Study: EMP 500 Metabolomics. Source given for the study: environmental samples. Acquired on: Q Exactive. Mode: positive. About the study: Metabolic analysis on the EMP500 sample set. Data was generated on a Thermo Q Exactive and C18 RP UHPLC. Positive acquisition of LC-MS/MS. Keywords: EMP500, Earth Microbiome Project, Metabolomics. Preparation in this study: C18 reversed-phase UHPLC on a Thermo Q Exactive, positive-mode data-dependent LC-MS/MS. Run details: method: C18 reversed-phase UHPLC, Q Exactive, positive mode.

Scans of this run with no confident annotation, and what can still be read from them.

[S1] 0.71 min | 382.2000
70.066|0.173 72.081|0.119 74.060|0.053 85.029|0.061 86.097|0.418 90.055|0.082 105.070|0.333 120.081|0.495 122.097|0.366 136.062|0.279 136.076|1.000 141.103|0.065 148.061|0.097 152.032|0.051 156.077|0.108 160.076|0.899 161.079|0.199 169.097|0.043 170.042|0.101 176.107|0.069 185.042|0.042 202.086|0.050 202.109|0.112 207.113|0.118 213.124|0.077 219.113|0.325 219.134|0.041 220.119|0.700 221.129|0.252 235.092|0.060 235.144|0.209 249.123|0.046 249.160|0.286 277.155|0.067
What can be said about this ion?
By mass alone: 141.103 C7H13N2O+, 122.097 C8H12N+, 120.081 C8H10N+, 105.070 C8H9+, 90.055 C3H8NO2+, 86.097 C5H12N+, 85.029 C4H5O2+, 74.060 C3H8NO+, 72.081 C4H10N+, 70.066 C4H8N+. Often a marker: 120.081 (phenylalanine immonium), 86.097 (leucine or isoleucine immonium), 70.066 (proline immonium); isomers are possible.

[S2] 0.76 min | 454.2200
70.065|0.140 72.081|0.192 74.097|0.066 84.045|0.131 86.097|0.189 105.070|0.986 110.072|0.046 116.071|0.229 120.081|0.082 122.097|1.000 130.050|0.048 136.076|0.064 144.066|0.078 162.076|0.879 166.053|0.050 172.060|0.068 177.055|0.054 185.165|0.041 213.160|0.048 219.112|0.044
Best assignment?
By mass alone: 144.066 C6H10NO3+, 136.076 C8H10NO+, 122.097 C8H12N+, 120.081 C8H10N+, 116.071 C5H10NO2+, 105.070 C8H9+, 86.097 C5H12N+, 84.045 C4H6NO+, 74.097 C4H12N+, 72.081 C4H10N+, 70.065 C4H8N+. Often a marker: 86.097 (leucine or isoleucine immonium); isomers are possible.

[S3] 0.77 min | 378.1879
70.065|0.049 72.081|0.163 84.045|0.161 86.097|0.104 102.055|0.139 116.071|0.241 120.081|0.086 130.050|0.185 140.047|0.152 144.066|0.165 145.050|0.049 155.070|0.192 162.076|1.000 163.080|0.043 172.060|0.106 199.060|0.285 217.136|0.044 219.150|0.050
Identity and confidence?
By mass alone: 144.066 C6H10NO3+, 130.050 C5H8NO3+, 120.081 C8H10N+, 116.071 C5H10NO2+, 102.055 C4H8NO2+, 86.097 C5H12N+, 84.045 C4H6NO+, 72.081 C4H10N+. Often a marker: 84.045 (glutamate or glutamine fragment); isomers are possible.

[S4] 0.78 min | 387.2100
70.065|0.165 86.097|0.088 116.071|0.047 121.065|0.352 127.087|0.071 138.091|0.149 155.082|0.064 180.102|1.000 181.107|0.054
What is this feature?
By mass alone: 86.097 C5H12N+, 70.065 C4H8N+. Often a marker: 70.065 (proline immonium); isomers are possible.

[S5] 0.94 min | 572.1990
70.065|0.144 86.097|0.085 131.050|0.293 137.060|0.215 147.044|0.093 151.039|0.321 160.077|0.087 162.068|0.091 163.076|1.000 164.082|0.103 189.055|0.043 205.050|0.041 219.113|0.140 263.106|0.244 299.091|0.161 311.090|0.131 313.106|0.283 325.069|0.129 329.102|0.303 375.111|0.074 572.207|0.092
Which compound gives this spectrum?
By mass alone: 86.097 C5H12N+, 70.065 C4H8N+.

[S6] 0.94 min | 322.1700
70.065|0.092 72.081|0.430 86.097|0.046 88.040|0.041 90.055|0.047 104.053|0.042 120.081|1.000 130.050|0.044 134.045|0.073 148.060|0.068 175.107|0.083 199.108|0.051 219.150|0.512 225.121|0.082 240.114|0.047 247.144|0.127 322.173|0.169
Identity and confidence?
By mass alone: 120.081 C8H10N+, 72.081 C4H10N+, 70.065 C4H8N+. Often a marker: 120.081 (phenylalanine immonium); isomers are possible.

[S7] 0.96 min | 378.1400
70.066|0.103 72.081|0.112 85.029|0.121 [C4H5O2+] 86.097|0.185 95.049|0.064 [C6H7O+] 104.053|0.067 116.071|0.041 120.081|0.043 123.044|0.168 [C7H7O2+] 127.039|0.043 [C6H7O3+] 140.047|0.500 [C7H8O3+•] 150.059|0.045 155.070|0.678 [C8H11O3+] 169.134|0.047 172.116|0.041 180.102|0.043 [C10H14NO2+ loss of C5H10O8] 181.050|0.082 [C9H9O4+ loss of C6H15NO6] 183.113|0.055 199.060|1.000 [C9H11O5+ loss of C6H13NO5] 201.123|0.043 217.137|0.117
Which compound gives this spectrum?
Likely Glucosyringic acid, COc1cc(C(=O)O)cc(OC)c1OC1OC(CO)C(O)C(O)C1O or a close isomer (C15H20O10, [M+NH4]+). Likely class: Tannins.
Possible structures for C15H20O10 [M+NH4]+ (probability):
  16% Benzoic acid + 1O, 2MeO, O-Hex, COc1cc(C(=O)OC2OC(CO)C(O)C(O)C2O)cc(OC)c1O
  9% Glucosyringic acid, COc1cc(C(=O)O)cc(OC)c1OC1OC(CO)C(O)C(O)C1O
  75% something else

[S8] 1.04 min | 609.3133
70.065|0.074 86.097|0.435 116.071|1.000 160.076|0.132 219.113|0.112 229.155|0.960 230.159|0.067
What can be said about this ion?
By mass alone: 116.071 C5H10NO2+, 86.097 C5H12N+, 70.065 C4H8N+. Often a marker: 86.097 (leucine or isoleucine immonium); isomers are possible.
